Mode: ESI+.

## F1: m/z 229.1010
strong (>30%): 125.072 [C6H9N2O+] 181.099
medium (5-30%): 100.112 [C6H14N+] 105.033 [C7H5O+] 116.076 126.073 143.075 144.073 151.043 153.103 [C8H13N2O+] 154.096 156.087 167.082 [C8H11N2O2+] 169.084
What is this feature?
Composition C10H17N2O2S+; not identified further. A better scan would help confirm this. RT = 1.9 min

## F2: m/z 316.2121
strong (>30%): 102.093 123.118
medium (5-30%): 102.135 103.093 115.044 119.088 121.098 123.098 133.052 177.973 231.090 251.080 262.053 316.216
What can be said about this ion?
Best ion formula, uncertain: C16H30NO5+. A better scan would help confirm this. Some main peaks are unassigned, so the spectrum may be mixed. RT = 2.3 min

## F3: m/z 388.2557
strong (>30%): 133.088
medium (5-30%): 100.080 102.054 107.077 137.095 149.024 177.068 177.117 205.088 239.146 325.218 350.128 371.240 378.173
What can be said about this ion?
Best ion formula, uncertain: C16H38NO9+. RT = 2.7 min

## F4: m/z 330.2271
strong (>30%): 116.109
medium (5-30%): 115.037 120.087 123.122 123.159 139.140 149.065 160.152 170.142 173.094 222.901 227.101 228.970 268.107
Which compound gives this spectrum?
Best ion formula, uncertain: C17H32NO5+. A better scan would help confirm this. Some main peaks are unassigned, so the spectrum may be mixed. RT = 2.8 min

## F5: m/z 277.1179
strong (>30%): 120.081 [C8H10N+]
medium (5-30%): 103.054 [C8H7+] 110.066 131.044 [C4H7N2O3+] 146.015 149.023 [C8H5O3+] 167.090 171.028 175.128 186.120 187.087 [C11H11N2O+] 201.048 212.876 238.089
Which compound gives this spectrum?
C14H17N2O4+; most likely C14H16N2O4 as [M+H]+. No structure assigned. Class: Carboxylic acids and derivatives. RT = 2.8 min.
Candidates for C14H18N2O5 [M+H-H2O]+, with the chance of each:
- Glutamylphenylalanine, NC(CCC(=O)NC(Cc1ccccc1)C(=O)O)C(=O)O (0.12)
- something else (0.88)

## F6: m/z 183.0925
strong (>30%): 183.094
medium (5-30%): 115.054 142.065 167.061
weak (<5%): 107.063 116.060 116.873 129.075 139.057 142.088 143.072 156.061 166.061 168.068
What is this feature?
Candidate ion formulas, none certain: C12H11N2+, score 0.75. Top candidate: [M+H]+ of C12H10N2. Under C12H11N2+: fragments: 167.061 C11H7N2+, 142.065 C10H8N+, 115.054 C9H7+. RT = 2.8 min

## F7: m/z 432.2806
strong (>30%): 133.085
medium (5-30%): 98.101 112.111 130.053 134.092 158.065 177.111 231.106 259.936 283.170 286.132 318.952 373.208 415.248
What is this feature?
Mass differences fit C3H9N to 373.208. By mass alone: 112.111 C7H14N+. RT = 2.9 min

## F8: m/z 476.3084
strong (>30%): 133.087 [C6H13O3+] 177.113 [C8H17O4+]
medium (5-30%): 98.940 133.134 134.090 135.105 148.117 214.919 218.131 221.136 283.072 291.030 315.059 459.278 [C20H43O11+]
What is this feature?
Likely decaethylene glycol, OCCOCCOCCOCCOCCOCCOCCOCCOCCOCCO (C20H42O11, [M+NH4]+). RT = 3.0 min.
Candidates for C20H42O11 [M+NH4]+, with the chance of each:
- decaethylene glycol, OCCOCCOCCOCCOCCOCCOCCOCCOCCOCCO (0.79)
- something else (0.21)

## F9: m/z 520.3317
strong (>30%): 133.087 [C6H13O3+] 177.114
medium (5-30%): 110.056 125.046 132.070 213.085 221.132 [C17H17+] 278.062 458.185 459.266 503.311
weak (<5%): 245.066 [C10H13O7+] 291.171 371.238
What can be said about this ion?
Best ion formula, uncertain: C22H50NO12+. Class: Organooxygen compounds. RT = 3.1 min

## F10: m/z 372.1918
strong (>30%): 132.081 [C9H10N+] 201.136 275.135
medium (5-30%): 128.074 129.067 198.095 202.145 [C10H20NO3+] 225.161 [C12H21N2O2+] 229.130 257.125 270.977 283.074 301.085 327.137
Annotation?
Best ion formula, uncertain: C20H26N3O4+. RT = 3.1 min

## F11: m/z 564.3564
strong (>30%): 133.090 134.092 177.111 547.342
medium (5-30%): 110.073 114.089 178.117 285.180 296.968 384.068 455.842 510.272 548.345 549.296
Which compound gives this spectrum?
Best ion formula, uncertain: C24H54NO13+. Some main peaks are unassigned, so the spectrum may be mixed. RT = 3.2 min

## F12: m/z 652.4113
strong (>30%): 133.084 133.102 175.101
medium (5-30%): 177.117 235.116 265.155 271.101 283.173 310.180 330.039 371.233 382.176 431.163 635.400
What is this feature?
Best ion formula, uncertain: C28H62NO15+. Some main peaks are unassigned, so the spectrum may be mixed. RT = 3.3 min

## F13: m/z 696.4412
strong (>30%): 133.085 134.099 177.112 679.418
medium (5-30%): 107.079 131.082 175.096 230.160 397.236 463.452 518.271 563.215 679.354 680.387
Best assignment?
Best ion formula, uncertain: C30H66NO16+. A better scan would help confirm this. RT = 3.3 min

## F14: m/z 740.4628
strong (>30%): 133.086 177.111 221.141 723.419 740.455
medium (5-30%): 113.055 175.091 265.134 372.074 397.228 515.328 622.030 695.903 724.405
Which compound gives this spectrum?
Best ion formula, uncertain: C32H70NO17+. RT = 3.4 min

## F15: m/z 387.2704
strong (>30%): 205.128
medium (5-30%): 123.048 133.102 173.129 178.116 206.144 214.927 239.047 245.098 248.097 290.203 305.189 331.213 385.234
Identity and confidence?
Composition C20H36N4NaO2+; not identified further. A better scan would help confirm this. Some main peaks are unassigned, so the spectrum may be mixed. RT = 3.5 min

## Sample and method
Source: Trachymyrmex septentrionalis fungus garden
MS platform: maXis
Material: fungus garden
Method: reverse phase C18, ESI positive, maXis Q-TOF
Extract: dichloromethane-methanol 2:1
Latitude and longitude as deposited: 33.01 N, 81.90 W
Dataset: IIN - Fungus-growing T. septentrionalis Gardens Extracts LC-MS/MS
